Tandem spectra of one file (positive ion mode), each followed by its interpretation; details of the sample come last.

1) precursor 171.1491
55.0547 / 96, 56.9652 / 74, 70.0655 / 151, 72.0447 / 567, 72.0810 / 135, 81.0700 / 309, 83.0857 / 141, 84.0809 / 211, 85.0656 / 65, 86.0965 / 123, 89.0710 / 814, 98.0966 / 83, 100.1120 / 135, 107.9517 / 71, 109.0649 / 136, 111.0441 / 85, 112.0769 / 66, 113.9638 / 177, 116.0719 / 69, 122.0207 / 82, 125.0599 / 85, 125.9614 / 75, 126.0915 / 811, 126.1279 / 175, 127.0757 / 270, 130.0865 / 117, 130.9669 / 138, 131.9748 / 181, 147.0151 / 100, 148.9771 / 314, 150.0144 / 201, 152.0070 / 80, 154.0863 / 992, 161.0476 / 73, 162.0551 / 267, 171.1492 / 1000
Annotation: Ion formula probably C9H19N2O+. Confidence 0.64. Observed at 86 s.
Peak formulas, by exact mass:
  55.0547 C4H7+
  70.0655 C4H8N+
  72.0447 C3H6NO+ (C6H13N lost)
  72.0810 C4H10N+ (C5H9NO lost)
  81.0700 C6H9+ (C3H10N2O lost)
  83.0857 C6H11+ (C3H8N2O lost)
  84.0809 C5H10N+ (C4H9NO lost)
  85.0656 C5H9O+ (C4H10N2 lost)
  86.0965 C5H12N+ (C4H7NO lost)
  89.0710 C3H9N2O+ (C6H10 lost)
  98.0966 C6H12N+ (C3H7NO lost)
  100.1120 C6H14N+ (C3H5NO lost)
  112.0769 C6H10NO+ (C3H9N lost)
  126.0915 C7H12NO+ (C2H7N lost)
  126.1279 C8H16N+ (CH3NO lost)
  171.1492 C9H19N2O+ precursor
Structure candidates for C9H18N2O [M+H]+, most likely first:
  3-Cyclohexyl-1,1-dimethylurea, CN(C)C(=O)NC1CCCCC1 0.11
  other 0.89

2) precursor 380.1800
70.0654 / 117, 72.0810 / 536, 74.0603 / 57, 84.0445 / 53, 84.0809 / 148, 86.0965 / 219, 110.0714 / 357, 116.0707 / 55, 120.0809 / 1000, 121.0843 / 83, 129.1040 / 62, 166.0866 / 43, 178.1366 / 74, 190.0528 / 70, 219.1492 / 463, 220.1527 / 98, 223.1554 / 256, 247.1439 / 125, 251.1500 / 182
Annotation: [M+H]+ of C18H25N3O6; a weak lead is Val-Phe-Asp, CC(C)C(N)C(=O)NC(Cc1ccccc1)C(=O)NC(CC(=O)O)C(=O)O or something close to it. Confidence 0.69. Observed at 86 s.
Peak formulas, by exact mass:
  70.0654 C4H8N+
  72.0810 C4H10N+
  74.0603 C3H8NO+
  84.0445 C4H6NO+
  84.0809 C5H10N+
  86.0965 C5H12N+
  110.0714 C5H8N3+
  116.0707 C5H10NO2+
  120.0809 C8H10N+
  166.0866 C9H12NO2+
  219.1492 C13H19N2O+
  247.1439 C14H19N2O2+
Structure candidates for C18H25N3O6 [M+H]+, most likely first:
  Val-Phe-Asp, CC(C)C(N)C(=O)NC(Cc1ccccc1)C(=O)NC(CC(=O)O)C(=O)O 0.69
  other 0.31

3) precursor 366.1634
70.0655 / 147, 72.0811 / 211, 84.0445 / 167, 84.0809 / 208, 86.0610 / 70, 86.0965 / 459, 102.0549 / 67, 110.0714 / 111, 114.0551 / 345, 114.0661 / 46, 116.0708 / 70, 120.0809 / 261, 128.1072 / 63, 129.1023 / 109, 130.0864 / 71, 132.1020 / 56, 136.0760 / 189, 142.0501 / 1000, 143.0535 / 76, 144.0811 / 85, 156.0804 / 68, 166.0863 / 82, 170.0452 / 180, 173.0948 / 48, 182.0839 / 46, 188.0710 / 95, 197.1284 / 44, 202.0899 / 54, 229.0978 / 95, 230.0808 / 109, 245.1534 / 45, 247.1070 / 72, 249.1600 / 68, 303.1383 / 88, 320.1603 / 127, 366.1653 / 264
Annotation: C17H24N3O6+; most likely C17H23N3O6 as [M+H]+. No structure assigned. This scan alone may not settle the call. Confidence 0.74. Observed at 87 s.
Peak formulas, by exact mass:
  70.0655 C4H8N+
  72.0811 C4H10N+
  84.0445 C4H6NO+
  84.0809 C5H10N+
  86.0610 C4H8NO+
  86.0965 C5H12N+
  102.0549 C4H8NO2+
  110.0714 C5H8N3+
  114.0551 C5H8NO2+
  114.0661 C4H8N3O+
  116.0708 C5H10NO2+
  120.0809 C8H10N+
  128.1072 C7H14NO+
  129.1023 C6H13N2O+
  130.0864 C6H12NO2+
  132.1020 C6H14NO2+
  136.0760 C8H10NO+
  142.0501 C6H8NO3+
  144.0811 C10H10N+
  156.0804 C11H10N+
  166.0863 C9H12NO2+
  170.0452 C7H8NO4+
  188.0710 C11H10NO2+
  197.1284 C10H17N2O2+
  229.0978 C13H13N2O2+
  230.0808 C13H12NO3+
  245.1534 C16H21O2+
  247.1070 C13H15N2O3+
  249.1600 C14H21N2O2+
  320.1603 C16H22N3O4+ (CH2O2 lost)
  366.1653 C17H24N3O6+ precursor

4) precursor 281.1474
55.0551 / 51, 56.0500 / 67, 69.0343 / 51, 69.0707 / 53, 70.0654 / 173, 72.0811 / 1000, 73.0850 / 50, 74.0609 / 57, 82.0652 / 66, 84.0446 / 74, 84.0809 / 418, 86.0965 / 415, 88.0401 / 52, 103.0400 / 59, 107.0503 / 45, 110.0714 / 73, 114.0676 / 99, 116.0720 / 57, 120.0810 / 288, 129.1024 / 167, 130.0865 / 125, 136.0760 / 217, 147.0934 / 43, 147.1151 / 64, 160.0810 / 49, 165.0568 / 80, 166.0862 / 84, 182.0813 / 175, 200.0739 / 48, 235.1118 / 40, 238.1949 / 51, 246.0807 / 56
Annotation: Likely Val-Tyr, CC(C)C(N)C(=O)NC(Cc1ccc(O)cc1)C(=O)O or a close isomer (C14H20N2O4, [M+H]+). Confidence 0.80. Observed at 87 s.
Peak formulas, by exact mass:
  55.0551 C4H7+
  56.0500 C3H6N+
  69.0343 C4H5O+
  69.0707 C5H9+
  70.0654 C4H8N+
  72.0811 C4H10N+
  74.0609 C3H8NO+
  82.0652 C5H8N+
  84.0446 C4H6NO+
  84.0809 C5H10N+
  86.0965 C5H12N+
  88.0401 C3H6NO2+
  103.0400 C4H7O3+
  107.0503 C7H7O+
  116.0720 C5H10NO2+
  120.0810 C8H10N+
  129.1024 C6H13N2O+
  130.0865 C6H12NO2+
  136.0760 C8H10NO+
  166.0862 C9H12NO2+
  182.0813 C9H12NO3+ (C5H9NO lost)
Structure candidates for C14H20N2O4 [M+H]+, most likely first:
  Val-Tyr, CC(C)C(N)C(=O)NC(Cc1ccc(O)cc1)C(=O)O 0.43
  other 0.57

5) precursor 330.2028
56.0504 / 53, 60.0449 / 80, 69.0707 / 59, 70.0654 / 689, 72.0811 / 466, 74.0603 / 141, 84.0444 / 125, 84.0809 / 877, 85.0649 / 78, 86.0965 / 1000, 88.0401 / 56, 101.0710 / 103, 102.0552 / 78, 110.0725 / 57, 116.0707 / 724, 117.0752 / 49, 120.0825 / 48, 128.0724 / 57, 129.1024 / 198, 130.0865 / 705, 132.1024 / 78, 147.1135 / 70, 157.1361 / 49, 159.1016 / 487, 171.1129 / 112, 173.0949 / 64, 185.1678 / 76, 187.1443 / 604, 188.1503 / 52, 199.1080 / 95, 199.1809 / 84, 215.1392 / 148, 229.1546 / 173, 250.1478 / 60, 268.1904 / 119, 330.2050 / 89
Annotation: C15H28N3O5+; most likely C15H27N3O5 as [M+H]+. No structure assigned. Confidence 0.85. Observed at 87 s.
Peak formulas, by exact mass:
  56.0504 C3H6N+
  60.0449 C2H6NO+
  69.0707 C5H9+
  70.0654 C4H8N+
  72.0811 C4H10N+
  74.0603 C3H8NO+
  84.0444 C4H6NO+
  84.0809 C5H10N+
  85.0649 C5H9O+
  86.0965 C5H12N+
  88.0401 C3H6NO2+
  101.0710 C4H9N2O+
  102.0552 C4H8NO2+
  116.0707 C5H10NO2+
  129.1024 C6H13N2O+
  130.0865 C6H12NO2+
  132.1024 C6H14NO2+
  147.1135 C6H15N2O2+
  159.1016 C8H15O3+
  171.1129 C8H15N2O2+
  187.1443 C9H19N2O2+
  199.1080 C9H15N2O3+
  199.1809 C11H23N2O+
  215.1392 C10H19N2O3+
  229.1546 C11H21N2O3+
  330.2050 C15H28N3O5+ precursor

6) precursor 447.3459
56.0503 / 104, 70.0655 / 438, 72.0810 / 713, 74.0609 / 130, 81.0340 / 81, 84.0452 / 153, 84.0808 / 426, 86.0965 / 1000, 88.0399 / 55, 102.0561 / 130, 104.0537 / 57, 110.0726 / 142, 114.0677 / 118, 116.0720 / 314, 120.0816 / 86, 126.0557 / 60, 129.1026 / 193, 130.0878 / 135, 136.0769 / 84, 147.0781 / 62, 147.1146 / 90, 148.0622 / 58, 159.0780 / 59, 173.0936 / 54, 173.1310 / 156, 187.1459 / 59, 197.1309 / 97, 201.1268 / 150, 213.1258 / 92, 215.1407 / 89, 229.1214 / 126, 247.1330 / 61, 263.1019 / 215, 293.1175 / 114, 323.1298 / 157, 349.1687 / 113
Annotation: Small ions: 120.0816 C8H10N+, 116.0720 C5H10NO2+, 102.0561 C4H8NO2+, 88.0399 C3H6NO2+, 86.0965 C5H12N+, 84.0808 C5H10N+, 84.0452 C4H6NO+, 74.0609 C3H8NO+, 72.0810 C4H10N+, 70.0655 C4H8N+, 56.0503 C3H6N+. Often a marker: 86.0965 (leucine or isoleucine immonium), 84.0808 (lysine or pipecolate immonium), 84.0452 (glutamate or glutamine fragment); isomers are possible. Observed at 87 s.

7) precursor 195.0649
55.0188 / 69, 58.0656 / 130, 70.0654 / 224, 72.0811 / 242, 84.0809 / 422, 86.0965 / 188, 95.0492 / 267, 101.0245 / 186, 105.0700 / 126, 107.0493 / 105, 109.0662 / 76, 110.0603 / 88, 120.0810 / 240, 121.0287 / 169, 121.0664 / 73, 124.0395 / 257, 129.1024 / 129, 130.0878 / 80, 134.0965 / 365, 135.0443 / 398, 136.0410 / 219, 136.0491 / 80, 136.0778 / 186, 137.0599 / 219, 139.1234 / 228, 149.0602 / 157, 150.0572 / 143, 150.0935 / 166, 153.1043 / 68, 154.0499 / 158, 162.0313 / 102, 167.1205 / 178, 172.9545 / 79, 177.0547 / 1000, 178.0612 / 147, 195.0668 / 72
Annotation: Losses from the precursor: H2O to 177.0547, CH2O2 to 149.0602, C2H4O2 to 135.0443. Small ions: 109.0662 C7H9O+, 105.0700 C8H9+, 58.0656 C3H8N+, 55.0188 C3H3O+. Observed at 88 s.

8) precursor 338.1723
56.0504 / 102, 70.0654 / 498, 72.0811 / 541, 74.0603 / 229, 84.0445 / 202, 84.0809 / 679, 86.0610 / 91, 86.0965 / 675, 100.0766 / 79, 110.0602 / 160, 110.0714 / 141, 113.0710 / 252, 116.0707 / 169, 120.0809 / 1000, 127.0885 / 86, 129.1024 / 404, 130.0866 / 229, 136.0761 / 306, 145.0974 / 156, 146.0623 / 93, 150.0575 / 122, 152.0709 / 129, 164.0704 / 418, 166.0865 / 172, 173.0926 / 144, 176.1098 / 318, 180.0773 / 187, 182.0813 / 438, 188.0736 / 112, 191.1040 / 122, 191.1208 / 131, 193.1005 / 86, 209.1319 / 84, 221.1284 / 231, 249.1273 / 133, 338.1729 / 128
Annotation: C16H24N3O5+; most likely C16H23N3O5 as [M+H]+. No structure assigned. Confidence 0.87. Observed at 88 s.
Peak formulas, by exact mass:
  56.0504 C3H6N+
  70.0654 C4H8N+
  72.0811 C4H10N+
  74.0603 C3H8NO+
  84.0445 C4H6NO+
  84.0809 C5H10N+
  86.0610 C4H8NO+
  86.0965 C5H12N+
  100.0766 C5H10NO+
  110.0602 C6H8NO+
  110.0714 C5H8N3+
  113.0710 C5H9N2O+
  116.0707 C5H10NO2+
  120.0809 C8H10N+
  129.1024 C6H13N2O+
  130.0866 C6H12NO2+
  136.0761 C8H10NO+
  145.0974 C6H13N2O2+
  152.0709 C8H10NO2+
  164.0704 C9H10NO2+
  166.0865 C9H12NO2+
  173.0926 C7H13N2O3+
  180.0773 C8H10N3O2+
  182.0813 C9H12NO3+
  191.1040 C7H15N2O4+
  193.1005 C15H13+
  221.1284 C12H17N2O2+
  338.1729 C16H24N3O5+ precursor

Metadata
Source: Mus musculus
Mass spectrometer: Q-Exactive
Preparation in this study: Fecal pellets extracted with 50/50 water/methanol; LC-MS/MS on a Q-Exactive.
Material: feces
Extract: 50/50 water/methanol
Medium: high-fat diet
Latitude and longitude as deposited: 32.84 N, 117.26 W
Dose: 4 weeks
Time: collection 1
Cage: 11
Setting: On counter
Genotype: LDLR knockout
Treatment: room air control
Dataset: Mouse Fecal Metabolites
